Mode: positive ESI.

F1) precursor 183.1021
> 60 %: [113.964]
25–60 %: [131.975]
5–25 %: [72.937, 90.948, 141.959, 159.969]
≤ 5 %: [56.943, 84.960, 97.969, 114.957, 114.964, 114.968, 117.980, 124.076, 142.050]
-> Reads as inorganic or metal-containing ion. Elutes at 0.6 min.

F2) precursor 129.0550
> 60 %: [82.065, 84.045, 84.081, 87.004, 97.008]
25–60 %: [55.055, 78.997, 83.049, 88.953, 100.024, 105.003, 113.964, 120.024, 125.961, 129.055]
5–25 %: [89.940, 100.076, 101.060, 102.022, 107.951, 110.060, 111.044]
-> Mass differences fit H2O to 111.044, CO to 101.060, CH2O2 to 83.049, C2H2O3 to 55.055. By mass alone: 111.044 C6H7O2+, 101.060 C5H9O2+, 84.045 C4H6NO+, 83.049 C5H7O+, 55.055 C4H7+. Possible markers: 84.045 (glutamate or glutamine fragment). Elutes at 0.7 min.

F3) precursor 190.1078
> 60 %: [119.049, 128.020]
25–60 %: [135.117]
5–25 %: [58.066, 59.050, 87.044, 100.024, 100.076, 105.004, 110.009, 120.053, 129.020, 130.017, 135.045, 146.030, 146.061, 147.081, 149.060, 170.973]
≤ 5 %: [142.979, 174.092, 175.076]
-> By mass alone: 100.076 C5H10NO+, 87.044 C4H7O2+, 59.050 C3H7O+, 58.066 C3H8N+. Elutes at 3.2 min.

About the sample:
Instrument: Q Exactive
Sample metadata: run type: blank
Project: IBD Stool Samples Metabolomics
MassIVE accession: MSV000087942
